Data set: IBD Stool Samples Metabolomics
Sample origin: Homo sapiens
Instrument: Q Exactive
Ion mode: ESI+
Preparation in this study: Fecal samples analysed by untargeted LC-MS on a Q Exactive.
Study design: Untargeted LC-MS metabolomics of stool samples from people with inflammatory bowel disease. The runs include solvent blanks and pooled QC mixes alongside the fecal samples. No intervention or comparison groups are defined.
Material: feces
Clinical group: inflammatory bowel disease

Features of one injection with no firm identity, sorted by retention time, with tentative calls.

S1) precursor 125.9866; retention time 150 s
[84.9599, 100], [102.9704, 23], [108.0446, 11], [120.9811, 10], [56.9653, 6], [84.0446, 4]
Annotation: Reads as calcium adduct ion (CaC3H4NO2+). (p = 0.65)

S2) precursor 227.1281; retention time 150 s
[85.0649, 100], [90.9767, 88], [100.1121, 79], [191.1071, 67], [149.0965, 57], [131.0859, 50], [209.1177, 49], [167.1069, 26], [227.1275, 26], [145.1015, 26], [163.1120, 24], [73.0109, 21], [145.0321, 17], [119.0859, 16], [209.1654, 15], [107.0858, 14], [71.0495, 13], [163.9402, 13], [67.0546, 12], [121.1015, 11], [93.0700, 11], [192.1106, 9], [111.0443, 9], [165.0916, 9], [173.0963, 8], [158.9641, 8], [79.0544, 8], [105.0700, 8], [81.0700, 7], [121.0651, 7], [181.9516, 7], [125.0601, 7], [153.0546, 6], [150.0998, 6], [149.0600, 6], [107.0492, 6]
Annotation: [M+H]+ of C12H18O4, probably 12-hydroxyjasmonic acid, O=C(O)CC1CCC(=O)C1CC=CCCO. Likely class: Fatty Acyls. (p = 0.84).
Candidates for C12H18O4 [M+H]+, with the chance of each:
12-hydroxyjasmonic acid, O=C(O)CC1CCC(=O)C1CC=CCCO: 84%
5-[2-(5-acetyloxolan-2-yl)ethyl]oxolan-2-one, CC(=O)C1CCC(CCC2CCC(=O)O2)O1: 3%
other: 13%
Assigned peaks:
67.0546 = C5H7+
71.0495 = C4H7O+ from *C=CCCO
79.0544 = C6H7+
81.0700 = C6H9+
85.0649 = C5H9O+ from *CC=CCCO
93.0700 = C7H9+
105.0700 = C8H9+
107.0492 = C7H7O+
107.0858 = C8H11+
111.0443 = C6H7O2+
119.0859 = C9H11+
121.0651 = C8H9O+
121.1015 = C9H13+
125.0601 = C7H9O2+
131.0859 = C10H11+
145.1015 = C11H13+
149.0600 = C9H9O2+
149.0965 = C10H13O+
153.0546 = C8H9O3+
163.1120 = C11H15O+
165.0916 = C10H13O2+
167.1069 = C10H15O2+ from *C1CCC(=O)C1CC=CCCO
173.0963 = C12H13O+
191.1071 = C12H15O2+
209.1177 = C12H17O3+
227.1275 = C12H19O4+ (precursor)

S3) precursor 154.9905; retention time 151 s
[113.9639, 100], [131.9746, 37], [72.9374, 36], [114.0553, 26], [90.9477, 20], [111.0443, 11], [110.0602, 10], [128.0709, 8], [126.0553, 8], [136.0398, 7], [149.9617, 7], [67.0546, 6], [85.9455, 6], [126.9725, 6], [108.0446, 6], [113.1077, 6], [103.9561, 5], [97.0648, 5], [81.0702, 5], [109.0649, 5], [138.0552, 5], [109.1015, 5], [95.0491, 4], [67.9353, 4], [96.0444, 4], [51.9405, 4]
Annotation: Reads as iron adduct ion (FeC4H7N2O+). (p = 0.97)

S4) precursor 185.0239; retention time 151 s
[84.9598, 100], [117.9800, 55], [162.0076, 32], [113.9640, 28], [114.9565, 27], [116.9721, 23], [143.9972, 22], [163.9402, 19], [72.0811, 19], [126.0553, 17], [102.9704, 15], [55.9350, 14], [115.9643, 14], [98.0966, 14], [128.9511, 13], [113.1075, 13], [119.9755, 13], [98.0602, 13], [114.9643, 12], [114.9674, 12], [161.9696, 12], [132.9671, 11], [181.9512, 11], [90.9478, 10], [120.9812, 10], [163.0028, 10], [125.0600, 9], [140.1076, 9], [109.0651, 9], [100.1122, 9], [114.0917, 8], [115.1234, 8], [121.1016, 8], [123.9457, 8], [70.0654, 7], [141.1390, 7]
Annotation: Reads as inorganic or metal-containing ion. (p = 0.80)

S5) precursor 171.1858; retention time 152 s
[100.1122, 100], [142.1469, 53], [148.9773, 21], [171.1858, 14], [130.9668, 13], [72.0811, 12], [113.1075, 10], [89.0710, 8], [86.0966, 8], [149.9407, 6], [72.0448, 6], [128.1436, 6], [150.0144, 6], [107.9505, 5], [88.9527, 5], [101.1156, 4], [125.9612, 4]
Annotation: C10H23N2+; most likely C10H22N2 as [M+H]+. No structure assigned. (p = 0.88).
Candidates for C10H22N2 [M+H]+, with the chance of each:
N,N,N',N'-tetraethylethene-1,2-diamine, CCN(C=CN(CC)CC)CC: 17%
other: 83%
Assigned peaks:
72.0811 = C4H10N+
86.0966 = C5H12N+
100.1122 = C6H14N+
113.1075 = C6H13N2+
128.1436 = C8H18N+
171.1858 = C10H23N2+ (precursor)

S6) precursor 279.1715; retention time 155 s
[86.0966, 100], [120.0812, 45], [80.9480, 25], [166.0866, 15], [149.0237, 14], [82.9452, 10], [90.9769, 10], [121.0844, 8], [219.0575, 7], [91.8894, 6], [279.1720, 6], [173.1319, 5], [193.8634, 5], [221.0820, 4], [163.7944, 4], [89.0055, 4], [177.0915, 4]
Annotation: C15H23N2O3+; most likely C15H22N2O3 as [M+H]+. No structure assigned. Likely class: Carboxylic acids and derivatives. This scan alone may not settle the call. (p = 0.90).
Assigned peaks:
86.0966 = C5H12N+
120.0812 = C8H10N+
149.0237 = C8H5O3+
166.0866 = C9H12NO2+
173.1319 = C13H17+
177.0915 = C11H13O2+
279.1720 = C15H23N2O3+ (precursor)

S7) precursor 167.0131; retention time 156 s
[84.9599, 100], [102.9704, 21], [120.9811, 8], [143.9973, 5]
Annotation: Reads as inorganic or metal-containing ion. (p = 0.80)

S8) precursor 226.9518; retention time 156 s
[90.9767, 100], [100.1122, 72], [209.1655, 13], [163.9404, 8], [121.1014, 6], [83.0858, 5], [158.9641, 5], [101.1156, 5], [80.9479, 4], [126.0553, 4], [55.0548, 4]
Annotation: Reads as salt cluster ion (C3H3O6Na4+). (p = 0.97)

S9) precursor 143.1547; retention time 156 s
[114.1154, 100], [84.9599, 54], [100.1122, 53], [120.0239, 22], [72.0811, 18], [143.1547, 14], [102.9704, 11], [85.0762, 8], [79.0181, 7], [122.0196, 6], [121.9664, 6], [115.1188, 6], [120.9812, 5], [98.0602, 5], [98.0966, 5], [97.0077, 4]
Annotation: C8H19N2+; most likely C8H18N2 as [M+H]+. No structure assigned. (p = 0.74).
Assigned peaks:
72.0811 = C4H10N+
85.0762 = C4H9N2+
98.0966 = C6H12N+
100.1122 = C6H14N+
143.1547 = C8H19N2+ (precursor)

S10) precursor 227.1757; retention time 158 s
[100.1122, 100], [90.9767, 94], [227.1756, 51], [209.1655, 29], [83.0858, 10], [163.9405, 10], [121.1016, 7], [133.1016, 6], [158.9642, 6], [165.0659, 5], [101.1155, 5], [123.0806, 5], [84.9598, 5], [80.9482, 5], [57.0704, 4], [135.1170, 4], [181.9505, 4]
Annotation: Tentatively 1,8-diazacyclotetradecane-2,7-dione, O=C1CCCCC(=O)NCCCCCCN1 (C12H22N2O2, [M+H]+). This scan alone may not settle the call. (p = 0.59).
Candidates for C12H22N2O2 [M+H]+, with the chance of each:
1,8-diazacyclotetradecane-2,7-dione, O=C1CCCCC(=O)NCCCCCCN1: 59%
other: 41%
Assigned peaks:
57.0704 = C4H9+
83.0858 = C6H11+
100.1122 = C6H14N+
121.1016 = C9H13+
123.0806 = C8H11O+
133.1016 = C10H13+
135.1170 = C10H15+
209.1655 = C12H21N2O+
227.1756 = C12H23N2O2+ (precursor)

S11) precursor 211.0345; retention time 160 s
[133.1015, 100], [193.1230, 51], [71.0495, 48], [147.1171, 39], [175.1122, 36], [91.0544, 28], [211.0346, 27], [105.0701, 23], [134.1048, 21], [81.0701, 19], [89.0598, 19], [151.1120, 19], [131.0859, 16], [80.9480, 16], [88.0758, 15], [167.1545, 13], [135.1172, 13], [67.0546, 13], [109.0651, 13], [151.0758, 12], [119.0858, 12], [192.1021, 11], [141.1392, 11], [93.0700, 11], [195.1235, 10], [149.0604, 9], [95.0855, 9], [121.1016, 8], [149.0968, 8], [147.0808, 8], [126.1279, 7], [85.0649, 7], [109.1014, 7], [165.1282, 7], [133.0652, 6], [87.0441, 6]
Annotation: Small ions: 87.0441 C4H7O2+.

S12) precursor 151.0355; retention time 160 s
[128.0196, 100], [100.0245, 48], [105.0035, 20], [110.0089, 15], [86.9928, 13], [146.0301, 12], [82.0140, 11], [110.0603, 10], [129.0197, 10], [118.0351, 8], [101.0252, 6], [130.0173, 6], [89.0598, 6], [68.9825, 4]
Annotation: Reads as magnesium adduct ion (MgC5H7N2O2+). (p = 0.79)

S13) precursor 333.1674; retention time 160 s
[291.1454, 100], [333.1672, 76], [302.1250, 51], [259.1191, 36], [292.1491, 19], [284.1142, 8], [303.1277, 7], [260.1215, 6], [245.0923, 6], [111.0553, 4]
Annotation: Tentative composition C15H21N6O3+. (p = 0.71).
Assigned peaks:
111.0553 = C5H7N2O+
245.0923 = C13H13N2O3+
259.1191 = C13H15N4O2+
284.1142 = C14H14N5O2+
291.1454 = C14H19N4O3+
302.1250 = C14H16N5O3+
333.1672 = C15H21N6O3+ (precursor)

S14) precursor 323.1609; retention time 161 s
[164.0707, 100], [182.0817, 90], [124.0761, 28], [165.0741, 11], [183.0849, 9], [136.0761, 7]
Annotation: Tentative composition C16H23N2O5+. (p = 0.51).
Assigned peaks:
124.0761 = C7H10NO+
136.0761 = C8H10NO+
164.0707 = C9H10NO2+
182.0817 = C9H12NO3+

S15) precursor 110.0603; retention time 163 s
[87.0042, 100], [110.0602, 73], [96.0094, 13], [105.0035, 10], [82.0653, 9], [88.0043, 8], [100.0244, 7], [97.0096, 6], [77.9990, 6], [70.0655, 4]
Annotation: Composition C6H8NO+; not identified further. This scan alone may not settle the call. Much of the strong signal is not assigned to this ion.

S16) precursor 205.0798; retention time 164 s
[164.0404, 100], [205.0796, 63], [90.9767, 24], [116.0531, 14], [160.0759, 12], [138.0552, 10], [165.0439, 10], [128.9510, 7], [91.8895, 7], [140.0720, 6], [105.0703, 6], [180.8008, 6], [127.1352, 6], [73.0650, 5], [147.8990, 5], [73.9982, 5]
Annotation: Tentative composition C11H13N2S+. This scan alone may not settle the call. (p = 0.73).
Assigned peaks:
105.0703 = C8H9+
116.0531 = C5H10NS+
164.0404 = C8H8N2S+•
205.0796 = C11H13N2S+ (precursor)
